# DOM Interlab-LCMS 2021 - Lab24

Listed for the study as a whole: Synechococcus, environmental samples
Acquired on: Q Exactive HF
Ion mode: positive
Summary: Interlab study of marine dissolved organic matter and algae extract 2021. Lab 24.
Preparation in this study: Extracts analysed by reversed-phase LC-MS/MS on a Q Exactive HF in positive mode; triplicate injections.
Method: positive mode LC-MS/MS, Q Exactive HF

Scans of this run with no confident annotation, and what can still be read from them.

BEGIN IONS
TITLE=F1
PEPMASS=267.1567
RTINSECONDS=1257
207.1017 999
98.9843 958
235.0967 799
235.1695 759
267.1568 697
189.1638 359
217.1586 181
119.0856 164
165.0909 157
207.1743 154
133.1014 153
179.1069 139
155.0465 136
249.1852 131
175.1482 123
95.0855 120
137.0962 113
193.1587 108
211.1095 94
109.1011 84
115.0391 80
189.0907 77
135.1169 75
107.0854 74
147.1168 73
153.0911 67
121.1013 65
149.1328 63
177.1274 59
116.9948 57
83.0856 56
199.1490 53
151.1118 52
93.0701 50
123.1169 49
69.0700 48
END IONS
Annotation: The ion is C13H24NaO4+. Another ion of the same compound would help confirm this. Much of the strong signal is not assigned to this ion.

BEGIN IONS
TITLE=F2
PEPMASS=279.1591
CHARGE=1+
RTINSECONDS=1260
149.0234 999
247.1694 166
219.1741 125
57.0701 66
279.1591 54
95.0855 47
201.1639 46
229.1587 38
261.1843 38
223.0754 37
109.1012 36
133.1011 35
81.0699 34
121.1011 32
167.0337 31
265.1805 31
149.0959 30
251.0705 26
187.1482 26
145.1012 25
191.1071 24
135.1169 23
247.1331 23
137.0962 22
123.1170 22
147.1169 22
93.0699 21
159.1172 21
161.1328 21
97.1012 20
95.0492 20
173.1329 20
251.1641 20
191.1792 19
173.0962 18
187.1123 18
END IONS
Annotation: Tentatively Butyl isobutyl phthalate, CCCCOC(=O)c1ccccc1C(=O)OCC(C)C or a related isomer (C16H22O4, [M+H]+). Likely class: Benzene and substituted derivatives.
Peak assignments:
- 57.0701 C4H9+
- 95.0855 C7H11+
- 149.0234 C8H5O3+
- 201.1639 C15H21+ loss of CH2O4
- 279.1591 C16H23O4+ (precursor)
Ranked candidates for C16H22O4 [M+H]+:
- Dibutyl phthalate, CCCCOC(=O)c1ccccc1C(=O)OCCCC, p=0.30
- Diisobutyl phthalate, CC(C)COC(=O)c1ccccc1C(=O)OCC(C)C, p=0.08
- Dibutyl terephthalate, CCCCOC(=O)c1ccc(C(=O)OCCCC)cc1, p=0.04
- Butyl isobutyl phthalate, CCCCOC(=O)c1ccccc1C(=O)OCC(C)C, p=0.03
- not listed, p=0.55

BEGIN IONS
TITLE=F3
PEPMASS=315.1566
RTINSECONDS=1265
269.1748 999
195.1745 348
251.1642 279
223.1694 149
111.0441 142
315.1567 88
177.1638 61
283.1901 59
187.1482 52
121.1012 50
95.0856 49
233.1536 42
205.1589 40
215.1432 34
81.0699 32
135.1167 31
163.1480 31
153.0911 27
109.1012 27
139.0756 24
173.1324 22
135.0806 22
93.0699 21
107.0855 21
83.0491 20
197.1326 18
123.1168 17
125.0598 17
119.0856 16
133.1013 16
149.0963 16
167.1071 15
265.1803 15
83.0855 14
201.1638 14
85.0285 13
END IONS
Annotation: C17H24NaO4+; most likely C17H24O4 as [M+Na]+. No structure assigned. Much of the strong signal is not assigned to this ion.

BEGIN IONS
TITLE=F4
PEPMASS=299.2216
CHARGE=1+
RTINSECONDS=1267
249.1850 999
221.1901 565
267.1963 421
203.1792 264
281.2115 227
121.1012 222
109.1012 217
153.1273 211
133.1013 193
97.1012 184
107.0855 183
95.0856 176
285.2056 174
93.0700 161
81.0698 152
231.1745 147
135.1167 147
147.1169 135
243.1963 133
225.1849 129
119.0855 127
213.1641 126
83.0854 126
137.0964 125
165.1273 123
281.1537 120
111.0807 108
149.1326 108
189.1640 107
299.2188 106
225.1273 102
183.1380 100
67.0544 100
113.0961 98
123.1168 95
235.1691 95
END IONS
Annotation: A weak lead: FA 16:2;O2 methyl ester, C17H30O4, [M+H]+.
Peak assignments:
- 67.0544 C5H7+
- 81.0698 C6H9+
- 83.0854 C6H11+
- 93.0700 C7H9+
- 95.0856 C7H11+
- 97.1012 C7H13+
- 107.0855 C8H11+
- 109.1012 C8H13+
- 111.0807 C7H11O+
- 113.0961 C7H13O+
- 119.0855 C9H11+
- 121.1012 C9H13+
- 123.1168 C9H15+
- 133.1013 C10H13+
- 135.1167 C10H15+
- 137.0964 C9H13O+
- 147.1169 C11H15+
- 149.1326 C11H17+
- 153.1273 C10H17O+
- 165.1273 C11H17O+
- 183.1380 C11H19O2+
- 189.1640 C14H21+
- 203.1792 C15H23+ loss of C2H8O4
- 213.1641 C16H21+ loss of CH10O4
- 221.1901 C15H25O+ loss of C2H6O3
- 225.1849 C14H25O2+ loss of C3H6O2
- 231.1745 C16H23O+ loss of CH8O3
- 235.1691 C15H23O2+ loss of C2H8O2
- 243.1963 C14H27O3+ loss of C3H4O
- 249.1850 C16H25O2+ loss of CH6O2
- 267.1963 C16H27O3+ loss of CH4O
- 281.2115 C17H29O3+ loss of H2O
- 285.2056 C16H29O4+ loss of CH2
- 299.2188 C17H31O4+ (precursor)

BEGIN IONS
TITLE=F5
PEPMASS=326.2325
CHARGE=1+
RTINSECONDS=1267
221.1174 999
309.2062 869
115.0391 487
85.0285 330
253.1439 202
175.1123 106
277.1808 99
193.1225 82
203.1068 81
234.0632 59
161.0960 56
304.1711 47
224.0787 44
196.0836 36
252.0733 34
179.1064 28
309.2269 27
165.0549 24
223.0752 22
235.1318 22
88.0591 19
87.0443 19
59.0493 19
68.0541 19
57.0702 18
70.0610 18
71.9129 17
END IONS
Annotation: Tentative composition C18H32NO4+.
Peak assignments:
- 85.0285 C4H5O2+
- 115.0391 C5H7O3+
- 161.0960 C11H13O+
- 175.1123 C12H15O+
- 193.1225 C12H17O2+
- 253.1439 C14H21O4+ loss of C4H11N
- 277.1808 C17H25O3+ loss of CH7NO
- 309.2062 C18H29O4+ loss of NH3

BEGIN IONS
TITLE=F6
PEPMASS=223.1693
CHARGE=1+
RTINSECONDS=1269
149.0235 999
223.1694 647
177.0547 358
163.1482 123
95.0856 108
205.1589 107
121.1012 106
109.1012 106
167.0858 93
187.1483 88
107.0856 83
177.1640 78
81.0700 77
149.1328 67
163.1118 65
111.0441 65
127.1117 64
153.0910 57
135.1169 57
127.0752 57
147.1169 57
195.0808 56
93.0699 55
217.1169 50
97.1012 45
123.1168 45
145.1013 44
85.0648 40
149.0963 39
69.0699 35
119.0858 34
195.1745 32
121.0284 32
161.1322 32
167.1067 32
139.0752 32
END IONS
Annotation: The ion is C14H23O2+. Much of the strong signal is not assigned to this ion.

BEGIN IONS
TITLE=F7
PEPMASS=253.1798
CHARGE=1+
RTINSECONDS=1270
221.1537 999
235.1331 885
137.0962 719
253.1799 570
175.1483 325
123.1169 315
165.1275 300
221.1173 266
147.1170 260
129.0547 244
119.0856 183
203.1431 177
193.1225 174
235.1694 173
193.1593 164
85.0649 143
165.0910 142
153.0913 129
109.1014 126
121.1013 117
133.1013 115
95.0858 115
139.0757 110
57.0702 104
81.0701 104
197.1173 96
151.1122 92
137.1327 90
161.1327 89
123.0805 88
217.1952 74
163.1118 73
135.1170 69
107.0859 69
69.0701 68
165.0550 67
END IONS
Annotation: C15H25O3+; most likely C15H24O3 as [M+H]+. No structure assigned.
Peak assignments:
- 57.0702 C4H9+
- 69.0701 C5H9+
- 81.0701 C6H9+
- 85.0649 C5H9O+
- 95.0858 C7H11+
- 107.0859 C8H11+
- 109.1014 C8H13+
- 119.0856 C9H11+
- 121.1013 C9H13+
- 123.0805 C8H11O+
- 123.1169 C9H15+
- 129.0547 C6H9O3+
- 133.1013 C10H13+
- 135.1170 C10H15+
- 137.0962 C9H13O+
- 137.1327 C10H17+
- 139.0757 C8H11O2+
- 147.1170 C11H15+
- 151.1122 C10H15O+
- 153.0913 C9H13O2+
- 161.1327 C12H17+ loss of C3H8O3
- 163.1118 C11H15O+ loss of C4H10O2
- 165.0910 C10H13O2+ loss of C5H12O
- 165.1275 C11H17O+ loss of C4H8O2
- 175.1483 C13H19+ loss of C2H6O3
- 193.1225 C12H17O2+ loss of C3H8O
- 193.1593 C13H21O+ loss of C2H4O2
- 197.1173 C11H17O3+ loss of C4H8
- 203.1431 C14H19O+ loss of CH6O2
- 221.1537 C14H21O2+ loss of CH4O
- 235.1694 C15H23O2+ loss of H2O
- 253.1799 C15H25O3+ (precursor)

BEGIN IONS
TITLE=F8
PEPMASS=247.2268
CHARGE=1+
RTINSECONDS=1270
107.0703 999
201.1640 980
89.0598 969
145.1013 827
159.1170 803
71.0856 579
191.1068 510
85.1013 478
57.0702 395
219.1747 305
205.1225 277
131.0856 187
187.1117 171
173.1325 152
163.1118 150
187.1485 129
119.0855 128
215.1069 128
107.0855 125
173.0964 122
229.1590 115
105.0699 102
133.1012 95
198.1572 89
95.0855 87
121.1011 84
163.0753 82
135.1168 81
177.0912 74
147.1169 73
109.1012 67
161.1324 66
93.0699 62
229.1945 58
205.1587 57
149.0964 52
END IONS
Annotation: C14H31O3+; most likely C14H30O3 as [M+H]+. No structure assigned.
